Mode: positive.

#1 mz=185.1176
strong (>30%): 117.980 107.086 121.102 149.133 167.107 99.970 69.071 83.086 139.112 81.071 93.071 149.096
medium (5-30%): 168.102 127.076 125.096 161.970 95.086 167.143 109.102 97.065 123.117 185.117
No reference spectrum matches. No confident formula. Small ions: 127.076 C7H11O2+, 125.096 C8H13O+, 123.117 C9H15+, 121.102 C9H13+, 109.102 C8H13+, 107.086 C8H11+, 97.065 C6H9O+, 95.086 C7H11+, 93.071 C7H9+, 83.086 C6H11+, 81.071 C6H9+, 69.071 C5H9+. It comes off at 25.5 min.

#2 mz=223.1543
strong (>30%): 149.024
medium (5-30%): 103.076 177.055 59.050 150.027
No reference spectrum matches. No confident formula. Small ions: 103.076 C5H11O2+, 59.050 C3H7O+. It comes off at 25.5 min.

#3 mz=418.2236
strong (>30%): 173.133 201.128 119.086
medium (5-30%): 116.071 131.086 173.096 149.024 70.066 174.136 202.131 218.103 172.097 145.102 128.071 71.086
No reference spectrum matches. No confident formula. Small ions: 145.102 C11H13+, 131.086 C10H11+, 119.086 C9H11+, 116.071 C5H10NO2+, 71.086 C5H11+, 70.066 C4H8N+. It comes off at 25.8 min.

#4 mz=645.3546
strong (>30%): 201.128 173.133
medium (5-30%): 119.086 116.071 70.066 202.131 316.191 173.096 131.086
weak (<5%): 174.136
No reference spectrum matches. No confident formula. Small ions: 131.086 C10H11+, 119.086 C9H11+, 116.071 C5H10NO2+, 70.066 C4H8N+. It comes off at 26.0 min.

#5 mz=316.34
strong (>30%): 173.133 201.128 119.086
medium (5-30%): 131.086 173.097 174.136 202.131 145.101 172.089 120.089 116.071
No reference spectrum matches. No confident formula. Small ions: 116.071 C5H10NO2+. It comes off at 26.3 min.

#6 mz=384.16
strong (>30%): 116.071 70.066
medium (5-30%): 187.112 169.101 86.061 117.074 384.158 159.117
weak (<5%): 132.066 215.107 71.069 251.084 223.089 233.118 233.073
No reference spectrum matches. No confident formula. Small ions: 169.101 C13H13+, 159.117 C12H15+, 116.071 C5H10NO2+, 86.061 C4H8NO+, 70.066 C4H8N+. Commonly read as 70.066 (proline immonium), though other structures fit. It comes off at 26.0 min.

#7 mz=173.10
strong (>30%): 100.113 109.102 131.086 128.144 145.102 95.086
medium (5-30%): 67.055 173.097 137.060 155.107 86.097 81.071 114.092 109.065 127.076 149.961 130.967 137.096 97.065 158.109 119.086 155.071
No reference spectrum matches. No confident formula. Small ions: 109.102 C8H13+, 100.113 C6H14N+, 97.065 C6H9O+, 95.086 C7H11+, 81.071 C6H9+, 67.055 C5H7+. It comes off at 26.1 min.

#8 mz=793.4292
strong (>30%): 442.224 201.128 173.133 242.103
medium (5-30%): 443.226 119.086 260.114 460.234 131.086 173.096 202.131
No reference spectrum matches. No confident formula. Small ions: 131.086 C10H11+, 119.086 C9H11+. It comes off at 26.0 min.

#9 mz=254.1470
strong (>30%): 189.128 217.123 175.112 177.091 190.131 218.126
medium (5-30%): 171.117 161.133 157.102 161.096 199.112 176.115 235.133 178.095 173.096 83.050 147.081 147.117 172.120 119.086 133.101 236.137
Likely formula C14H20O4 ([M+H]+, ion C14H21O4+). The selected precursor is its M+1 isotope peak. (p = 0.86). It comes off at 25.7 min.

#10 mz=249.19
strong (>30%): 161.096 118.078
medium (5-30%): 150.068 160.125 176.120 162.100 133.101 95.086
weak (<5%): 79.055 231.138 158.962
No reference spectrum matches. No confident formula. It comes off at 25.6 min.

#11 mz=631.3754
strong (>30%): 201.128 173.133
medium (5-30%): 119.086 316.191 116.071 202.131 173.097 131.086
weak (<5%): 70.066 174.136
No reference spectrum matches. No confident formula. Small ions: 131.086 C10H11+, 119.086 C9H11+, 116.071 C5H10NO2+. It comes off at 26.0 min.

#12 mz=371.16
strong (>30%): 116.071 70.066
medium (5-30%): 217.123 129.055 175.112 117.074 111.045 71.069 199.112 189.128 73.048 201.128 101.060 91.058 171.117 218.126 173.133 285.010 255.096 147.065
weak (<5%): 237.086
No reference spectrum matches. No confident formula. Small ions: 171.117 C13H15+, 129.055 C6H9O3+, 116.071 C5H10NO2+, 111.045 C6H7O2+, 101.060 C5H9O2+, 70.066 C4H8N+. Commonly read as 70.066 (proline immonium), though other structures fit. It comes off at 25.9 min.

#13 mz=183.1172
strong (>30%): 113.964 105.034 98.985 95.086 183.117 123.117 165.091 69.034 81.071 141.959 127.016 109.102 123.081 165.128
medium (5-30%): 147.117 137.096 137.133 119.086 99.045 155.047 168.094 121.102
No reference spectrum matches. No confident formula. Small ions: 81.071 C6H9+. It comes off at 26.4 min.

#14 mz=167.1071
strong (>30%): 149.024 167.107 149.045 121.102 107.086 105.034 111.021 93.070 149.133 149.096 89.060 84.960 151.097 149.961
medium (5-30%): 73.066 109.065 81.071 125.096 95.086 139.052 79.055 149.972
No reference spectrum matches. No confident formula. Small ions: 125.096 C8H13O+, 121.102 C9H13+, 109.065 C7H9O+, 107.086 C8H11+, 95.086 C7H11+, 93.070 C7H9+, 89.060 C4H9O2+, 81.071 C6H9+, 79.055 C6H7+, 73.066 C4H9O+. Commonly read as 89.060 (polyethylene glycol unit), though other structures fit. It comes off at 25.9 min.

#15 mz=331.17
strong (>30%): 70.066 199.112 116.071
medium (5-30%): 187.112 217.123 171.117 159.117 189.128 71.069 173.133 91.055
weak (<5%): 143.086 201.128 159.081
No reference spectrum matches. No confident formula. Small ions: 171.117 C13H15+, 159.117 C12H15+, 116.071 C5H10NO2+, 91.055 C7H7+, 70.066 C4H8N+. Commonly read as 70.066 (proline immonium), though other structures fit. It comes off at 26.2 min.

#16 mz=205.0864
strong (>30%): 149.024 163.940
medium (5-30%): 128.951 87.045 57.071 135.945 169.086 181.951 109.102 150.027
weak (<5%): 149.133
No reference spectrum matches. No confident formula. Small ions: 87.045 C4H7O2+, 57.071 C4H9+. It comes off at 26.1 min.

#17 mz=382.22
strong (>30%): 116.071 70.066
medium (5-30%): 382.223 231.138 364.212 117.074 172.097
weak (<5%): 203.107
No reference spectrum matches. No confident formula. Small ions: 116.071 C5H10NO2+, 70.066 C4H8N+. Commonly read as 70.066 (proline immonium), though other structures fit. It comes off at 26.2 min.

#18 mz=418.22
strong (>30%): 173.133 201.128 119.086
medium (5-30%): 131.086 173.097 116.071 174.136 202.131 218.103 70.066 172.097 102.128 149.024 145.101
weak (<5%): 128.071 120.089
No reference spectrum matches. No confident formula. Small ions: 145.101 C11H13+, 131.086 C10H11+, 119.086 C9H11+, 116.071 C5H10NO2+, 102.128 C6H16N+, 70.066 C4H8N+. It comes off at 26.2 min.

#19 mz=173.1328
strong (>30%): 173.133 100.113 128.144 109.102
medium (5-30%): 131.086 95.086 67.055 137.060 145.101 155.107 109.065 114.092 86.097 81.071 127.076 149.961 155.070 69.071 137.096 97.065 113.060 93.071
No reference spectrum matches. No confident formula. Small ions: 145.101 C11H13+, 131.086 C10H11+, 95.086 C7H11+, 93.071 C7H9+, 81.071 C6H9+, 69.071 C5H9+, 67.055 C5H7+. It comes off at 26.1 min.

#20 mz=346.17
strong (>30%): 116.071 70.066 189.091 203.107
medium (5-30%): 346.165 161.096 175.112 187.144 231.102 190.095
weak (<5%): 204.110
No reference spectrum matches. No confident formula. Small ions: 116.071 C5H10NO2+, 70.066 C4H8N+. Commonly read as 70.066 (proline immonium), though other structures fit. It comes off at 25.6 min.

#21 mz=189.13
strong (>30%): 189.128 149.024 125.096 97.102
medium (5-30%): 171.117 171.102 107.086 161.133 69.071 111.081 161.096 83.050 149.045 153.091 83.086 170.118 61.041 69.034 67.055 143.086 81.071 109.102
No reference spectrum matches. No confident formula. Small ions: 97.102 C7H13+, 83.086 C6H11+, 83.050 C5H7O+, 81.071 C6H9+, 69.071 C5H9+, 69.034 C4H5O+, 67.055 C5H7+. It comes off at 25.6 min.

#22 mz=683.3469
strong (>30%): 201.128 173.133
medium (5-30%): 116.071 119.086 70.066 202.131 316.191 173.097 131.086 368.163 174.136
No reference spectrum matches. No confident formula. Small ions: 131.086 C10H11+, 119.086 C9H11+, 116.071 C5H10NO2+, 70.066 C4H8N+. Commonly read as 70.066 (proline immonium), though other structures fit. It comes off at 26.1 min.

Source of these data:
Organism or sample type: Aspergillus aculeatus
Mass spectrometer: Q Exactive
Study: FAC-MS A terreus
Accession: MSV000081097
